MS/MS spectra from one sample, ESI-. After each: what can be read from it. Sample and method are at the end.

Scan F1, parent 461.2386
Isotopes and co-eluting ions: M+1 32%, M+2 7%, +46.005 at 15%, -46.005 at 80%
**dominant, 70-100%** 59.0139 [C2H3O2-]
**minor, 10-30%** 57.0346 [C3H5O-] / 59.0172 / 99.0457 [C5H7O2-] / 113.0612 [C6H9O2-] / 259.0744
Assignment: Best ion formula, uncertain: C22H37O10-. Eluted at 728 s. Energy setting: 30.

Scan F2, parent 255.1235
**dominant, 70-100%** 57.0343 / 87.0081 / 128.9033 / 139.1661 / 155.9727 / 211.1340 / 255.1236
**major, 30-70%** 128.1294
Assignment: Ion formula C13H19O5-; adduct and structure open. This scan alone may not settle the call. The spectrum may be mixed. Eluted at 728 s. Energy setting: 30.

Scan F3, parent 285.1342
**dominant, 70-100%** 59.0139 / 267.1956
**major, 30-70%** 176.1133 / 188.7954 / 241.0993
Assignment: Best ion formula, uncertain: C14H21O6-. This scan alone may not settle the call. The spectrum may be mixed. Eluted at 728 s. Energy setting: 30.

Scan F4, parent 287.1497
**dominant, 70-100%** 59.0138 [C2H3O2-]
**minor, 10-30%** 227.9744
**trace, 0-10%** 81.9678 / 99.0452 [C5H7O2-] / 185.9622 / 203.9728
Assignment: Best ion formula, uncertain: C14H23O6-. The spectrum may be mixed. Eluted at 728 s. Energy setting: 30.

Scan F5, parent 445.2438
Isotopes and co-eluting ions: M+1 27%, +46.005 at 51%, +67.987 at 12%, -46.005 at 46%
**dominant, 70-100%** 59.0139 [C2H3O2-]
**minor, 10-30%** 71.0193 / 97.0652 [C6H9O-] / 113.0607 [C6H9O2-] / 197.9293 / 445.2478 [C22H37O9- precursor]
Assignment: Best ion formula, uncertain: C22H37O9-. This scan alone may not settle the call. Eluted at 729 s. Energy setting: 30.

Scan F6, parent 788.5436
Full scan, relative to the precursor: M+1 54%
**dominant, 70-100%** 281.2482 [C18H33O2-]
**major, 30-70%** 269.2503
**minor, 10-30%** 267.2348 / 715.5675 / 788.5400 [C42H79NO10P- precursor]
**trace, 0-10%** 454.9865 / 505.5092 / 524.2916
Assignment: Best ion formula, uncertain: C42H79NO10P-. Eluted at 729 s. Energy setting: 30.

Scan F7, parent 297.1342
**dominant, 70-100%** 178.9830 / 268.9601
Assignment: Best ion formula, uncertain: C15H21O6-. This scan alone may not settle the call. The spectrum may be mixed. Eluted at 729 s. Energy setting: 30.

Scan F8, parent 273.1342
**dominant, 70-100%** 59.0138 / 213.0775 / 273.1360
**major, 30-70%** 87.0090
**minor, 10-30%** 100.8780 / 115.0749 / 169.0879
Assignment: Not annotated. The spectrum may be mixed. Eluted at 729 s. Energy setting: 30.

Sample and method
Source: Caenorhabditis elegans
Mass spectrometer: Thermo Orbitrap ID-X Tribrid
Preparation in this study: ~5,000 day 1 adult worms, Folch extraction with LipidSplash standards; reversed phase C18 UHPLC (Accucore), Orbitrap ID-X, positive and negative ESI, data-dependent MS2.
Material: whole worms (day 1 adults)
Medium: NGM plates with OP50, 51 mM NaCl
Time: day 1 adult
Genotype: wild type
Method: negative mode lipidomics, C18
Project: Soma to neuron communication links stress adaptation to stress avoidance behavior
